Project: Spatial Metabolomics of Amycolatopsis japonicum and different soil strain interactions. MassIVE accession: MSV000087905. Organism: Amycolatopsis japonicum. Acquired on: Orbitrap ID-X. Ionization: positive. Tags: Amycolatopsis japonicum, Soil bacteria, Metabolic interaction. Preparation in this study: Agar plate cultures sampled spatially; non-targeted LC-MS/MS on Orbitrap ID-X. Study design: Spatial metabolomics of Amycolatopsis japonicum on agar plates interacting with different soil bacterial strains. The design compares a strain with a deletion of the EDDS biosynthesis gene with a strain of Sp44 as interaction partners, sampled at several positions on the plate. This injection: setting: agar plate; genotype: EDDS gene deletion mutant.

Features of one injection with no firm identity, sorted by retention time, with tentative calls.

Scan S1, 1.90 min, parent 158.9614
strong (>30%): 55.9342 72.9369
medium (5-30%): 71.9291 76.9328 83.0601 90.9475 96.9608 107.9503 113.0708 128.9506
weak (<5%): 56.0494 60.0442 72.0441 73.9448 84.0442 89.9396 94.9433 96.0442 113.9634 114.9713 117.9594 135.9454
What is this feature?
Likely inorganic or metal-containing ion.

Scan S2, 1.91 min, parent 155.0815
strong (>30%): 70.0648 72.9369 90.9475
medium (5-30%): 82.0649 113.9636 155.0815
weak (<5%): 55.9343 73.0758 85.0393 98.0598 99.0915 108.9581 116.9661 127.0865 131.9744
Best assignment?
Tentative composition C7H11N2O2+. Some main peaks are unassigned, so the spectrum may be mixed.

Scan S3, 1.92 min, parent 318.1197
strong (>30%): 72.0807 [C4H10N+] 118.0862 [C5H12NO2+]
medium (5-30%): 84.0443 [C4H6NO+] 98.0964 [C6H12N+] 126.0549 [C6H8NO2+] 130.0499 [C5H8NO3+] 155.0815 156.1021 [C8H14NO2+] 184.0606 [C8H10NO4+] 184.0970 [C9H14NO3+] 201.0871 230.1026 [C10H16NO5+] 237.1238 247.1291
weak (<5%): 86.0963 89.0708 110.0599 138.0552 [C7H8NO2+] 166.0500 [C8H8NO3+] 201.1232 219.0979 272.1608
What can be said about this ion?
Tentative composition C13H20NO8+. This scan alone may not settle the call.

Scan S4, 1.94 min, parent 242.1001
strong (>30%): 112.0374 [C3H7NNaO2+] 242.1002 [C9H17NNaO5+ precursor]
medium (5-30%): 82.0098 84.0443 [C4H6NO+] 84.0805 [C5H10N+] 85.0284 [C4H5O2+] 85.0393 86.0965 [C5H12N+] 111.0675 112.0754 [C6H10NO+] 141.1026 150.0552 [C8H8NO2+] 150.0915 [C9H12NO+] 153.0525 [C6H10NaO3+] 224.0893 [C9H15NNaO4+] 225.1592
weak (<5%): 57.0698 [C4H9+] 96.0808 [C6H10N+] 129.1022
What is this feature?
Likely pantothenic acid, CC(C)(CO)C(O)C(=O)NCCC(=O)O (C9H17NO5, [M+Na]+). Likely class: Organooxygen compounds.
Structure candidates for C9H17NO5 [M+Na]+, most likely first: pantothenic acid, CC(C)(CO)C(O)C(=O)NCCC(=O)O 72%; 3-[(2,4-dihydroxy-4-methylpentanoyl)amino]propanoic acid, CC(C)(O)CC(O)C(=O)NCCC(=O)O 6%; CC(C)(CO)C(O)C(=O)OCCC(N)=O 5%; none of these 17%

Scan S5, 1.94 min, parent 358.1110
strong (>30%): 72.0806 [C4H10N+] 84.0442 [C4H6NO+]
medium (5-30%): 70.0651 [C4H8N+] 76.8921 118.0865 [C5H12NO2+] 125.0209 [C4H6NaO3+] 126.0915 [C7H12NO+] 130.0498 [C5H8NO3+] 137.1072 138.0915 [C8H12NO+] 156.1016 [C8H14NO2+] 183.1131 184.0967 [C9H14NO3+] 223.0708 241.0830 268.0794 [C10H15NNaO6+] 294.1458 312.1555 339.8828
What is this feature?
C13H21NNaO9+; most likely C13H21NO9 as [M+Na]+. No structure assigned. Likely class: Organooxygen compounds. This scan alone may not settle the call.

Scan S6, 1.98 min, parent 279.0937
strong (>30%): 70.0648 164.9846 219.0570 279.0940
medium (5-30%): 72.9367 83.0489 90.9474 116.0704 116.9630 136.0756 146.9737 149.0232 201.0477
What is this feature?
Low-mass fragments fit 136.0756 C8H10NO+, 116.0704 C5H10NO2+, 83.0489 C5H7O+, 70.0648 C4H8N+. Often a marker: 136.0756 (tyrosine immonium), 70.0648 (proline immonium); isomers are possible.

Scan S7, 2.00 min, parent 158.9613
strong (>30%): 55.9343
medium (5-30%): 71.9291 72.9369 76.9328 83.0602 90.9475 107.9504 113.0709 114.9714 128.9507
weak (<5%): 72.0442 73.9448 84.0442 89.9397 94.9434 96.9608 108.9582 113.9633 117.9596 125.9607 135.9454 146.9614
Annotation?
Likely inorganic or metal-containing ion.

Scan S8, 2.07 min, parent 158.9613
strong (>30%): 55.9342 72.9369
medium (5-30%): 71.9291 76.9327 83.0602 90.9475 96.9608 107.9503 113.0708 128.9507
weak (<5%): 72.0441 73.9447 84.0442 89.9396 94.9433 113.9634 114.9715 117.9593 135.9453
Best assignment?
Likely inorganic or metal-containing ion.
